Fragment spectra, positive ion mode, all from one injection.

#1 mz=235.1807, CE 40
55.935: 4,
56.965: 3,
58.066: 4 "C3H8N+",
72.081: 24 "C4H10N+",
72.938: 4,
84.960: 5,
86.097: 100 "C5H12N+",
88.076: 7 "C4H10NO+",
110.072: 2,
118.086: 4,
146.060: 7,
148.076: 2,
156.890: 4,
158.973: 2,
160.076: 18,
164.070: 2,
174.900: 8,
176.071: 4,
192.911: 10,
202.895: 8,
207.055: 2,
210.922: 3,
220.906: 23,
221.907: 3,
226.024: 2,
235.180: 35 "C14H23N2O+ precursor"
Assignment: C14H23N2O+; most likely C14H22N2O as [M+H]+. No structure assigned. (p = 0.89) The spectrum may be mixed. It comes off at 277 s.

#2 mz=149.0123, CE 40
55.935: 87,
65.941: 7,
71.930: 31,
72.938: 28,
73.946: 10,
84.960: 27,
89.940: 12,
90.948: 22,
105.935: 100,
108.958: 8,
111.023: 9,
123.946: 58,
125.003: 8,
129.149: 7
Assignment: Reads as inorganic or metal-containing ion. (p = 0.80) The spectrum may be mixed. It comes off at 278 s.

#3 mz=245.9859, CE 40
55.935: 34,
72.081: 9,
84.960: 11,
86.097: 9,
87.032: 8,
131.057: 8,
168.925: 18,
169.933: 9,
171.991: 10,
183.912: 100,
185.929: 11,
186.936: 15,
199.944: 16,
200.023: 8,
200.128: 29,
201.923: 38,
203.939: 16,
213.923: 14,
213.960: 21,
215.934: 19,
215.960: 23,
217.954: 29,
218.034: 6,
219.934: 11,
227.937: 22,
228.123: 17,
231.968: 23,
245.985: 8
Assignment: Reads as inorganic or metal-containing ion. (p = 0.80) The spectrum may be mixed. It comes off at 278 s.

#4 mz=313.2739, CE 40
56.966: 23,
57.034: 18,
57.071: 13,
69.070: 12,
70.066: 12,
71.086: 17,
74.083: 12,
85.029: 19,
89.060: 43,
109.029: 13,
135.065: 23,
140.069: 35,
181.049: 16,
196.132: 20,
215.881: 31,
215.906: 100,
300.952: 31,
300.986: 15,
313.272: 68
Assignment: Low-mass fragments fit 109.029 C6H5O2+, 89.060 C4H9O2+, 85.029 C4H5O2+, 71.086 C5H11+, 70.066 C4H8N+, 69.070 C5H9+, 57.034 C3H5O+. The spectrum may be mixed. It comes off at 279 s.

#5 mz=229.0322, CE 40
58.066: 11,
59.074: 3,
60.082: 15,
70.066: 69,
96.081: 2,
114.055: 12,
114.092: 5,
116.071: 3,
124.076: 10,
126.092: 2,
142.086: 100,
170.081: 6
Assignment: Unknown. The spectrum may be mixed. It comes off at 279 s.

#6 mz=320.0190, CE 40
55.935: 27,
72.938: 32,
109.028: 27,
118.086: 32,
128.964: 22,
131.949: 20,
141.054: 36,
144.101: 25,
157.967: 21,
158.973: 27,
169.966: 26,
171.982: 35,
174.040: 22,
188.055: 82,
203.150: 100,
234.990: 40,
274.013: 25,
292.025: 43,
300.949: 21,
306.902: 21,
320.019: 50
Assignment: Losses from the precursor: CO to 292.025, C6H10O5 to 157.967. Low-mass fragments fit 118.086 C5H12NO2+. It comes off at 278 s.

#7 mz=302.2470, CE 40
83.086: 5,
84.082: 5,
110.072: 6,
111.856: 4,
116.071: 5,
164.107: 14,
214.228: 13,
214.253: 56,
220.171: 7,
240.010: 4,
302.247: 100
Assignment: Ion formula C20H32NO+; adduct and structure open. A better scan would help confirm this. The spectrum may be mixed. It comes off at 279 s.

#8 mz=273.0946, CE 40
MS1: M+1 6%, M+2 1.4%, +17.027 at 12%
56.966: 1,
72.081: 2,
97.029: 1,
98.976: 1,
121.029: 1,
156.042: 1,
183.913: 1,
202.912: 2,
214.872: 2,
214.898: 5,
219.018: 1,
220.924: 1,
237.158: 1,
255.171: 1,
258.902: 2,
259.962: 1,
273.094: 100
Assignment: Reads as inorganic or metal-containing ion. A better scan would help confirm this. (p = 0.78). It comes off at 280 s.

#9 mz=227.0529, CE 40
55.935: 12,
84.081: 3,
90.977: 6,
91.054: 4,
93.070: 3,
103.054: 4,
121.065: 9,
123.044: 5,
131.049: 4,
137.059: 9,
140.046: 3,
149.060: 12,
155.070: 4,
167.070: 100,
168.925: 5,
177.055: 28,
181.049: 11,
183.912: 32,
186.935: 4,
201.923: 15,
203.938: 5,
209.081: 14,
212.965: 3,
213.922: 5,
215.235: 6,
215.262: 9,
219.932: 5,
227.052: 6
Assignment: Unassigned. The spectrum may be mixed. It comes off at 279 s.

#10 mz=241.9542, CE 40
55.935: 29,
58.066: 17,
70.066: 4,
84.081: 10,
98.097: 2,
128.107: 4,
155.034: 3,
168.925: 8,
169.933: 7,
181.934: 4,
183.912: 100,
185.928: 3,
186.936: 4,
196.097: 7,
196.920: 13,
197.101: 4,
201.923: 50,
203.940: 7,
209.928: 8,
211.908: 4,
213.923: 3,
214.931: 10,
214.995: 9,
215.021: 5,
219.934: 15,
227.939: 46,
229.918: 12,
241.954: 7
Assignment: Reads as inorganic or metal-containing ion. (p = 0.80). It comes off at 278 s.

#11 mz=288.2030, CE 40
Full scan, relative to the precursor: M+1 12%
51.928: 3,
55.935: 6,
58.066: 4 "C3H8N+",
60.056: 8,
70.066: 59 "C4H8N+",
72.081: 5 "C4H10N+",
86.097: 5 "C5H12N+",
90.977: 10,
98.060: 3 "C5H8NO+",
112.087: 7 "C5H10N3+",
116.071: 6 "C5H10NO2+",
117.102: 5 "C5H13N2O+",
127.037: 19 "C4H5N3O2+•",
171.138: 8,
175.119: 19 "C6H15N4O2+",
185.043: 10,
203.053: 24,
217.262: 23,
220.936: 5,
261.889: 4,
271.177: 5 "C12H23N4O3+ (loss of NH3)",
288.203: 100 "C12H26N5O3+ precursor"
Assignment: Tentatively CCC(C)C(NC(=O)C(N)CCCN=C(N)N)C(=O)O or a related isomer (C12H25N5O3, [M+H]+). (p = 0.58). It comes off at 280 s.

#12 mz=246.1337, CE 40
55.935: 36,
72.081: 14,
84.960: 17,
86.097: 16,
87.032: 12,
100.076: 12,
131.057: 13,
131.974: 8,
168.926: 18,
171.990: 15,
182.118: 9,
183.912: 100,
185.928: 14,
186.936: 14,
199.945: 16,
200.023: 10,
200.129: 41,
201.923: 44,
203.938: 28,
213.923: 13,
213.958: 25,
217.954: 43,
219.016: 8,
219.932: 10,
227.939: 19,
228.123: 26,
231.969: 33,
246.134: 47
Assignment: Best ion formula, uncertain: C11H20NO5+. Another ion of the same compound would help confirm this. Much of the strong signal is not assigned to this ion. The spectrum may be mixed. It comes off at 280 s.

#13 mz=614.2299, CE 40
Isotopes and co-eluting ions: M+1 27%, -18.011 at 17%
69.034: 10 "C4H5O+",
75.069: 11,
85.029: 76 "C4H5O2+",
91.995: 10,
97.029: 18 "C5H5O2+",
117.137: 11,
127.039: 22 "C6H7O3+",
145.050: 55 "C6H9O4+",
149.925: 10,
156.888: 11,
163.061: 40 "C6H11O5+",
191.771: 10,
193.781: 11,
196.061: 11 "C9H10NO4+",
206.097: 12 "C15H12N+",
216.252: 100,
300.963: 31,
325.116: 13 "C15H19NO7+•",
357.070: 11,
554.549: 13,
554.668: 10
Assignment: C24H40NO17+; most likely C24H36O17 as [M+NH4]+. No structure assigned. (p = 0.76). It comes off at 280 s.
Chance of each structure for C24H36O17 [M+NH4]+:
- OCC1OC(OC2C(CO)OC(OC3C(CO)OC(Oc4ccc(O)cc4)C(O)C3O)C(O)C2O)C(O)C(O)C1O: 0.16
- OCC1OC(OCC2OC(OCC3OC(Oc4ccc(O)cc4)C(O)C(O)C3O)C(O)C(O)C2O)C(O)C(O)C1O: 0.07
- not listed: 0.77

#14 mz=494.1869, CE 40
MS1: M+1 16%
85.029: 14 "C4H5O2+",
86.992: 13,
108.081: 73 "C7H10N+",
134.060: 31 "C8H8NO+",
136.076: 20 "C8H10NO+",
152.071: 66 "C8H10NO2+",
170.081: 39 "C8H12NO3+",
216.954: 50,
216.981: 56,
239.985: 12,
300.944: 16,
300.976: 29,
314.123: 16 "C14H20NO7+",
494.188: 100 "C20H32NO13+ precursor"
Assignment: Best ion formula, uncertain: C20H32NO13+. (p = 0.70). It comes off at 277 s.
Chance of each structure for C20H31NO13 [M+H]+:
- Cc1ncc(COC2OC(CO)C(OC3OC(CO)C(O)C(O)C3O)C(O)C2O)c(CO)c1O: 0.34
- Cc1ncc(CO)c(COC2OC(COC3OC(CO)C(O)C(O)C3O)C(O)C(O)C2O)c1O: 0.13
- Cc1ncc(COC2(COC3(CO)OC(CO)C(O)C3O)OC(CO)C(O)C2O)c(CO)c1O: 0.11
- not listed: 0.42

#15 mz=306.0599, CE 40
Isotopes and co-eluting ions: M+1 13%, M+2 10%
55.935: 13,
71.890: 5,
72.938: 6,
84.044: 12 "C4H6NO+",
84.960: 8,
97.029: 6 "C5H5O2+",
98.060: 9 "C5H8NO+",
122.071: 10 "C6H8N3+",
127.039: 26,
128.042: 15,
139.039: 7,
144.047: 6,
144.958: 10,
158.974: 8,
164.082: 14 "C8H10N3O+",
171.138: 10,
175.023: 24,
180.039: 7,
187.008: 6,
190.012: 67 "C5H5KN5O+",
232.003: 10,
234.990: 39,
263.905: 7,
273.888: 9,
291.935: 8,
300.959: 13,
303.987: 12,
306.060: 100 "C10H13KN5O4+ precursor"
Assignment: Likely Adenosine, Nc1ncnc2c1ncn2C1OC(CO)C(O)C1O or a close isomer (C10H13N5O4, [M+K]+). Another ion of the same compound would help confirm this. (p = 0.76). It comes off at 280 s.

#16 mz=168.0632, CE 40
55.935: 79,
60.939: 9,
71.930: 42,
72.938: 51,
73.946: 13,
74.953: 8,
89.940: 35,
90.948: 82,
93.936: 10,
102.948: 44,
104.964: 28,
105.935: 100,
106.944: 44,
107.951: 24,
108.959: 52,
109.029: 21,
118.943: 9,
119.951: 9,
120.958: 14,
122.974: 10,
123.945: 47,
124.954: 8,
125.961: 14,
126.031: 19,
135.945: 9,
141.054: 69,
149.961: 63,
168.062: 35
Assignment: Reads as inorganic or metal-containing ion. (p = 0.80) The spectrum may be mixed. It comes off at 278 s.

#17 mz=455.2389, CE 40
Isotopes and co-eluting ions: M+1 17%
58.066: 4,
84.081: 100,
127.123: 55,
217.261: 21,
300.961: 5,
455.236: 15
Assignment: Formula candidates: C22H35N2O8+ 0.56. If right, neutral C22H34N2O8, [M+H]+. If C22H35N2O8+: main product ions: 127.123 C7H15N2+, 84.081 C5H10N+. It comes off at 278 s.

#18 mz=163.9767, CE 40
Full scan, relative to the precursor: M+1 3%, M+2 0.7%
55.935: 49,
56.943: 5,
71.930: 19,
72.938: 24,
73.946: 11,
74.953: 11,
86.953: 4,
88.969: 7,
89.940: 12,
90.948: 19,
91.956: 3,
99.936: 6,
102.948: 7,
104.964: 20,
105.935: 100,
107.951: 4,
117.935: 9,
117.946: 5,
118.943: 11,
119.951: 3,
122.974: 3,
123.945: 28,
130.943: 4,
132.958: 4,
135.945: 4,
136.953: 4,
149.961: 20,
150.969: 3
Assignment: Reads as inorganic or metal-containing ion. (p = 0.80). It comes off at 279 s.

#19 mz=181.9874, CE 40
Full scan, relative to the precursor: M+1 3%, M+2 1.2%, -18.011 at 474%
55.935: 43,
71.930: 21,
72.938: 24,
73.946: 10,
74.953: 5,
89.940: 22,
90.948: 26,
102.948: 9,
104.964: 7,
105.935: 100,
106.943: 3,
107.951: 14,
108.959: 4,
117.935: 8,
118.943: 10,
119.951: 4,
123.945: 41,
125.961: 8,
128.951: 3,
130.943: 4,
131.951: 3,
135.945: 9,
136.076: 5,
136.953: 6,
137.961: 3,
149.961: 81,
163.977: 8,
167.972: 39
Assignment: Reads as inorganic or metal-containing ion. (p = 0.80). It comes off at 279 s.

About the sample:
Organism: Triticum aestivum
MS platform: Thermo Q Exactive HF-X Orbitrap
Material: grain
Strain: Zhoumai 22
Extract: 80% methanol
Method: positive polarity, C18
Sample metadata: sample source: wheat grains; cultivar: ZM22
Title: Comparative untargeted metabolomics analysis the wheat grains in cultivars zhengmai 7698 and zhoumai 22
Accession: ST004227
